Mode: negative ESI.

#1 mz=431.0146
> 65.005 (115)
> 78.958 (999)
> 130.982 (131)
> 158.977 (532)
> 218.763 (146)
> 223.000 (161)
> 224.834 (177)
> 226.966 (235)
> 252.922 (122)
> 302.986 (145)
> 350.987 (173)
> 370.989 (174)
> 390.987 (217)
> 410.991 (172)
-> Reads as inorganic or metal-containing ion. The spectrum may be mixed. Retention time: 7.7 min. Collision energy 40.

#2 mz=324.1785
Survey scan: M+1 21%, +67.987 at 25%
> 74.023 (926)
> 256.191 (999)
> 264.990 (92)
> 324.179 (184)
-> [M-H+HCOONa]- of C14H27NO3; probably N-Lauroylglycine, CCCCCCCCCCCC(=O)NCC(=O)O or a near isomer. Class: Carboxylic acids and derivatives. This ion alone may not settle the call. Retention time: 7.7 min. Collision energy 40.
Annotated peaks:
324.179 = C15H27NNaO5- precursor
256.191 = C14H26NO3- loss of CHNaO2
74.023 = C2H4NO2-

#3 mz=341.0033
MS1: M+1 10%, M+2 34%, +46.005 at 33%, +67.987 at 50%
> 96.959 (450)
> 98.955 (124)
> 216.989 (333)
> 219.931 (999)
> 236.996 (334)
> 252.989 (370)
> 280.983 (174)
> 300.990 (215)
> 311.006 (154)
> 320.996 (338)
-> Mass differences fit HF to 320.996, C2H4O2 to 280.983. Retention time: 7.7 min. Collision energy 40.

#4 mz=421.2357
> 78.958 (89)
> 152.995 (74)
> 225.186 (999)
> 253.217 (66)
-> A weak lead: LPA 17:1, C20H39O7P, [M-H]-. The spectrum may be mixed. Retention time: 7.8 min. Collision energy 40.
Annotated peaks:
253.217 = C16H29O2- loss of C4H9O5P
225.186 = C14H25O2- loss of C6H13O5P
152.995 = C3H6O5P-
78.958 = O3P-

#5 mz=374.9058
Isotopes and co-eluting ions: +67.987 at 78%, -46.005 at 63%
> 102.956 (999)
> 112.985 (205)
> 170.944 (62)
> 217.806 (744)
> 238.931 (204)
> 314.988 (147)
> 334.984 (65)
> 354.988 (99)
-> Reads as inorganic or metal-containing ion. Retention time: 7.7 min. Collision energy 40.

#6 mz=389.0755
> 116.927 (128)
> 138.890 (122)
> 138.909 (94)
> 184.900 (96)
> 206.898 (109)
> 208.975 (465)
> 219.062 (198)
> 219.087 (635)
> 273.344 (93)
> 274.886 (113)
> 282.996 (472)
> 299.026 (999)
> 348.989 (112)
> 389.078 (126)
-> Ranked ion formulas (unconfirmed): C14H18N2O9P- 0.76. Top candidate: [M-H]- of C14H19N2O9P. Under C14H18N2O9P-: assigned ions: 299.026 C7H12N2O9P-, 282.996 C6H8N2O9P-, 219.087 C9H15O6-. The spectrum may be mixed. Retention time: 7.7 min. Collision energy 40.

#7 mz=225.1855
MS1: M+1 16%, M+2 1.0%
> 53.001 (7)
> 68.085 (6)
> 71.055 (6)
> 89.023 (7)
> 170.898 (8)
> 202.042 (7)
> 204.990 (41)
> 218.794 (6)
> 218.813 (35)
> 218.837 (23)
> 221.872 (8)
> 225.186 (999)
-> Ion formula probably C14H25O2-. Retention time: 7.7 min. Collision energy 40.

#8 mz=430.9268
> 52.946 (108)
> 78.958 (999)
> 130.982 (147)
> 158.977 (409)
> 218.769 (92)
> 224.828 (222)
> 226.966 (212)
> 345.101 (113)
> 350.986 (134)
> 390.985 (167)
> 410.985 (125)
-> Reads as inorganic or metal-containing ion. The spectrum may be mixed. Retention time: 7.7 min. Collision energy 40.

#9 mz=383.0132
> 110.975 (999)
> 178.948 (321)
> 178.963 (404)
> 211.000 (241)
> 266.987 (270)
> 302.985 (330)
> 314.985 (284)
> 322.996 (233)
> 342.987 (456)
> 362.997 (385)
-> Reads as inorganic or metal-containing ion. The spectrum may be mixed. Retention time: 7.7 min. Collision energy 40.

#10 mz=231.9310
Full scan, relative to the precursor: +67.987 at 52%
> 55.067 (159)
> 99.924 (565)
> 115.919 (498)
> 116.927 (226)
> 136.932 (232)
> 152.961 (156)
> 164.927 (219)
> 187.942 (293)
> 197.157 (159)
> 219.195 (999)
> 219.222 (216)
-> Reads as inorganic or metal-containing ion. Retention time: 7.7 min. Collision energy 40.

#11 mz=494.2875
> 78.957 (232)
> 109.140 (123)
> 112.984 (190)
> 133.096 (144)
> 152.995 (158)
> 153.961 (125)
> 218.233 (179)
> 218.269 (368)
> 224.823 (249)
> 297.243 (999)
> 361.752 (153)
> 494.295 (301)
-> Ion formula C23H45NO8P-; adduct and structure open. A better scan would help confirm this. The spectrum may be mixed. Retention time: 7.7 min. Collision energy 40.

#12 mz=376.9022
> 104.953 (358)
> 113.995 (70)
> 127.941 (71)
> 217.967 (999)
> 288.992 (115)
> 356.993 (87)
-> Reads as inorganic or metal-containing ion. The spectrum may be mixed. Retention time: 7.7 min. Collision energy 40.

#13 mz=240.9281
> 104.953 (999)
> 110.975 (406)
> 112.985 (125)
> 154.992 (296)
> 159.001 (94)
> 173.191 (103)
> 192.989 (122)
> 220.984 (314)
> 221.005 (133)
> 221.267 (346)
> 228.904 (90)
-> Reads as inorganic or metal-containing ion. The spectrum may be mixed. Retention time: 7.7 min. Collision energy 40.

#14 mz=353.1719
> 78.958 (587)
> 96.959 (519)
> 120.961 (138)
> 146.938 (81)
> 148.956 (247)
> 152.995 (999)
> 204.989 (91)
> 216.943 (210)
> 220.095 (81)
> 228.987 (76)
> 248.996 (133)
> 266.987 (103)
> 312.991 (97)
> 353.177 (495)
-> A weak lead: LPA 12:0, C15H31O7P, [M-H]-. The spectrum may be mixed. Retention time: 7.7 min. Collision energy 40.
Annotated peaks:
152.995 = C3H6O5P-
78.958 = O3P-

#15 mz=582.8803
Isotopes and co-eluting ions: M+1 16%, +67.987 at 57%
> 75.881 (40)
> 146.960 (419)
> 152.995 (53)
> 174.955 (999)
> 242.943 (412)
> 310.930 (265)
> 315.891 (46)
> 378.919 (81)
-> Reads as inorganic or metal-containing ion. Retention time: 7.7 min. Collision energy 40.

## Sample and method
Sample origin: Edwardsiella tarda
MS platform: Agilent 6470A
This injection: strain: ATCC 15947; material: Bacterial cells; time: 5 h; medium: M9 minimal medium; treatment: exogenous L-arginine; chromatography: Normal phase; Agilent ZORBAX Eclipse Plus C18 (100 x 2.1 mm, 3.5 µm)
Title: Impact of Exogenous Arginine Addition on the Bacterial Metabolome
